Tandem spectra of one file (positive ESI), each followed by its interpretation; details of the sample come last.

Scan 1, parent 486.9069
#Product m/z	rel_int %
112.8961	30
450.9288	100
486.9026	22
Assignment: Likely inorganic or metal-containing ion. Elutes at 0.8 min.

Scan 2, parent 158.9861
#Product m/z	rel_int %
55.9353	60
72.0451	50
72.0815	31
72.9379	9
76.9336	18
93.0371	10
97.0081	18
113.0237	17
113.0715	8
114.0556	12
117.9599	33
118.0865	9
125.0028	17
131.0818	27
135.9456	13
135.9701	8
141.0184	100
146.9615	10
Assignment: No confident formula. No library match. Elutes at 6.3 min.

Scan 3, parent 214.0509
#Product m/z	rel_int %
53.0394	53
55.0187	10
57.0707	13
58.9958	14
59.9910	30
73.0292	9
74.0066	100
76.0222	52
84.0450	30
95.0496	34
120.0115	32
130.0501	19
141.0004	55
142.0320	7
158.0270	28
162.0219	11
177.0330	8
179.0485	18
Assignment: Low-mass fragments fit 73.0292 C3H5O2+, 55.0187 C3H3O+. No confident formula. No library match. Elutes at 0.9 min.

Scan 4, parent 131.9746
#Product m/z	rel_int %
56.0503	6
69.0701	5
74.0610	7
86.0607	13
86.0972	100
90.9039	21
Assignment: No confident formula. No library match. Elutes at 18.0 min.

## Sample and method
Source: Mus musculus
Mass spectrometer: Q Exactive
Preparation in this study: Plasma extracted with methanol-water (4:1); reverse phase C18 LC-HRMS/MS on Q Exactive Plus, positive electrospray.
Material: blood plasma
Treatment: prebiotic
Health: healthy
Strain: C57Bl/6j
Method: C18 positive, Q Exactive Plus
Extract: methanol-water (4:1)
Dataset: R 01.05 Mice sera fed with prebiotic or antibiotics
